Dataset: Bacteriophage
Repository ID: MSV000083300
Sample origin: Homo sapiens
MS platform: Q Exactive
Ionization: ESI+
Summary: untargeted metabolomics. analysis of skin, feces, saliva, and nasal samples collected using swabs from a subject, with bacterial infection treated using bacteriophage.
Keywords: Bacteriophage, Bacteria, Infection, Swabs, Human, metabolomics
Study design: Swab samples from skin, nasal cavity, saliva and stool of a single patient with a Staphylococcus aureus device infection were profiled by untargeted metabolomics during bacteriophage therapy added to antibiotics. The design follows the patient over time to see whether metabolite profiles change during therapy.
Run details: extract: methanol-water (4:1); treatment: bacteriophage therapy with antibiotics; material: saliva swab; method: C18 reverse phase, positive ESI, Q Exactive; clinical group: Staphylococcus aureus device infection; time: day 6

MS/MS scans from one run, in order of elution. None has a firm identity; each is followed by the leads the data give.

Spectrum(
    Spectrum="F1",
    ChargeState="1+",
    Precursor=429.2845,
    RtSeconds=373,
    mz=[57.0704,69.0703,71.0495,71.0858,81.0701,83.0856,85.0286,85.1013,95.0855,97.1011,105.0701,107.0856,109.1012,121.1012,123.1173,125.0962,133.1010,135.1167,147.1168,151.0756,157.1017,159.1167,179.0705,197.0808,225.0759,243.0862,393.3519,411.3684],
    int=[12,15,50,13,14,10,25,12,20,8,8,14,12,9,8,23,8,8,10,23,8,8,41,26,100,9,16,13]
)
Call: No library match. No confident formula. Low-mass fragments fit 159.1167 C12H15+, 157.1017 C12H13+, 151.0756 C9H11O2+, 147.1168 C11H15+, 135.1167 C10H15+, 133.1010 C10H13+, 125.0962 C8H13O+, 123.1173 C9H15+, 121.1012 C9H13+, 109.1012 C8H13+, 107.0856 C8H11+, 105.0701 C8H9+, 97.1011 C7H13+, 95.0855 C7H11+, 85.1013 C6H13+, 85.0286 C4H5O2+, 83.0856 C6H11+, 81.0701 C6H9+, 71.0858 C5H11+, 71.0495 C4H7O+, 69.0703 C5H9+, 57.0704 C4H9+.

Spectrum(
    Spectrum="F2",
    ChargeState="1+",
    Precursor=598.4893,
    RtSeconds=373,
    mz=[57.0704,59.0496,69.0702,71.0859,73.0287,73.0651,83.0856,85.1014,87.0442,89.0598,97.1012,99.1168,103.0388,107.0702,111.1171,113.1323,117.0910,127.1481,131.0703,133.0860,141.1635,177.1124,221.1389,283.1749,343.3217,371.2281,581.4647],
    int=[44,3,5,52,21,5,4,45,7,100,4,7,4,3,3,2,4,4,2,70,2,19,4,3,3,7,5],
    ann=["C4H9+","","C5H9+","C5H11+","C3H5O2+","C4H9O+","C6H11+","C6H13+","C4H7O2+","","C7H13+","C7H15+","","","","","","C9H19+","","","","","","","","C16H35O9+","C31H65O9+ loss of NH3"]
)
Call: [M+NH4]+ of C31H64O9; a weak lead is CCCCCCCCCCCCCCCOCCOCCOCCOCCOCCOCCOCCOCCO or something close to it. Class: Organooxygen compounds. Estimated probability 0.65.
Structure candidates for C31H64O9 [M+NH4]+, most likely first: 65% CCCCCCCCCCCCCCCOCCOCCOCCOCCOCCOCCOCCOCCO; 35% none of these

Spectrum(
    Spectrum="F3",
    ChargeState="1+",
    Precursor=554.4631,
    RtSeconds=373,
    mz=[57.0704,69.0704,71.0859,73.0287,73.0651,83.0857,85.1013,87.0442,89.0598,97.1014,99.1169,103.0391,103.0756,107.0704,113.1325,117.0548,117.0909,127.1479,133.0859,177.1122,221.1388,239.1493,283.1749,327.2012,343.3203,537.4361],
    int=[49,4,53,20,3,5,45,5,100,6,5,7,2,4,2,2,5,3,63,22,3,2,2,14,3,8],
    ann=["C4H9+","C5H9+","C5H11+","C3H5O2+","","C6H11+","C6H13+","C4H7O2+","","C7H13+","C7H15+","C4H7O3+","","","","","C6H13O2+","","","","","","","C14H31O8+","","C29H61O8+ loss of NH3"]
)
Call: [M+NH4]+ of C29H60O8; a weak lead is CCCCCCCCCCCCCCCOCCOCCOCCOCCOCCOCCOCCO or something close to it. Class: Organooxygen compounds. Estimated probability 0.64.
Structure candidates for C29H60O8 [M+NH4]+, most likely first: 64% CCCCCCCCCCCCCCCOCCOCCOCCOCCOCCOCCOCCO; 36% none of these

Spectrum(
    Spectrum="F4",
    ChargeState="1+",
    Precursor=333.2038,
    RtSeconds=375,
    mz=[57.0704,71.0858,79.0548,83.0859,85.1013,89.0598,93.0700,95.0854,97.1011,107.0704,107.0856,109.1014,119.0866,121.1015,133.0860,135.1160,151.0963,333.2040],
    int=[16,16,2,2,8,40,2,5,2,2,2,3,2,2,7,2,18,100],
    ann=["C4H9+","C5H11+","C6H7+","C6H11+","C6H13+","","C7H9+","C7H11+","C7H13+","C4H11O3+","C8H11+","C8H13+","","C9H13+","","C10H15+ loss of C8H15NaO4","C6H15O4+ loss of C12H15Na","C18H30NaO4+ precursor"]
)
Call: Likely formula C18H30O4 ([M+Na]+, ion C18H30NaO4+). Estimated probability 0.73.

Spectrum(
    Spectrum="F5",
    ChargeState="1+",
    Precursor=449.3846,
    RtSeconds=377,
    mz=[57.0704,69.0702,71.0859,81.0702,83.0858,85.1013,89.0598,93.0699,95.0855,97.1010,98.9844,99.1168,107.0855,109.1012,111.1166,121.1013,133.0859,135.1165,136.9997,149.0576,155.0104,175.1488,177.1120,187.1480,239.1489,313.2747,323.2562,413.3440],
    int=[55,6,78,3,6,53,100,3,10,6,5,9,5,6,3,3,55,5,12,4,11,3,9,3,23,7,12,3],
    ann=["C4H9+","C5H9+","C5H11+","","C6H11+","C6H13+","","","C7H11+","C7H13+","","C7H15+","C8H11+","C8H13+","","","","C10H15+","","","","","","","C10H23O6+","","",""]
)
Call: [M+H]+ of C25H52O6; a weak lead is CCCCCCCCCCCCCCCOCCOCCOCCOCCOCCO or something close to it. Class: Organooxygen compounds. Estimated probability 0.61.
Structure candidates for C25H52O6 [M+H]+, most likely first: 61% CCCCCCCCCCCCCCCOCCOCCOCCOCCOCCO; 39% none of these

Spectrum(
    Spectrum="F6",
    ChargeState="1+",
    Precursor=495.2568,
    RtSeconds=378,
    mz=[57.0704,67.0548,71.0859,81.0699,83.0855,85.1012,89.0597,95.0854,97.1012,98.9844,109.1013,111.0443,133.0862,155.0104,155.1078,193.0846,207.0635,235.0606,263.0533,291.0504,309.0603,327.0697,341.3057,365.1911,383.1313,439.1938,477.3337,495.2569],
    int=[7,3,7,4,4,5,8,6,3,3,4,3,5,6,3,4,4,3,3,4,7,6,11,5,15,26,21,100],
    ann=["C4H9+","C5H7+","C5H11+","C6H9+","C6H11+","C6H13+","C4H9O2+","C7H11+","C7H13+","","C8H13+","C6H7O2+","C6H13O3+","","","C9H14NaO3+","C9H12NaO4+","C12H11O5+","C11H12NaO6+","","","C12H16NaO9+ loss of C12H24","","","C16H24NaO9+ loss of C8H16","C20H32NaO9+ loss of C4H8","","C24H40NaO9+ precursor"]
)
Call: Likely formula C24H40O9 ([M+Na]+, ion C24H40NaO9+). Another ion of the same compound would help confirm this. Estimated probability 0.76.

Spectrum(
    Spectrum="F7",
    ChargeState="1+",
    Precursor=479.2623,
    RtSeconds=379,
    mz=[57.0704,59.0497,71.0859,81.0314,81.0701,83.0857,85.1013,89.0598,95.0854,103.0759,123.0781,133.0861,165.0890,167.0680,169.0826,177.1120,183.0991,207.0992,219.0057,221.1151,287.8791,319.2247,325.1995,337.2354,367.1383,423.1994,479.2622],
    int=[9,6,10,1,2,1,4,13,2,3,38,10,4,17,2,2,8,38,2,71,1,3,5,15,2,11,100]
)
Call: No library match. No confident formula. Precursor loses C4H8 to 423.1994. Low-mass fragments fit 133.0861 C6H13O3+, 89.0598 C4H9O2+, 85.1013 C6H13+, 71.0859 C5H11+, 59.0497 C3H7O+, 57.0704 C4H9+. Commonly read as 89.0598 (polyethylene glycol unit), though other structures fit.

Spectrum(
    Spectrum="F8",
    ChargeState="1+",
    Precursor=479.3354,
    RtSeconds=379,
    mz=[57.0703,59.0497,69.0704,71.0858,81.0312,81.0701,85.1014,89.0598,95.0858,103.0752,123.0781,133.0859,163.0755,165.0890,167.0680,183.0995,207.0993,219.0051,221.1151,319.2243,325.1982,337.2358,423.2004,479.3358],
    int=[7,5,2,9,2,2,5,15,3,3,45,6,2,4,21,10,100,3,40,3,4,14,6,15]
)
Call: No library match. No confident formula. Low-mass fragments fit 133.0859 C6H13O3+, 89.0598 C4H9O2+, 85.1014 C6H13+, 71.0858 C5H11+, 57.0703 C4H9+. Commonly read as 89.0598 (polyethylene glycol unit), though other structures fit.
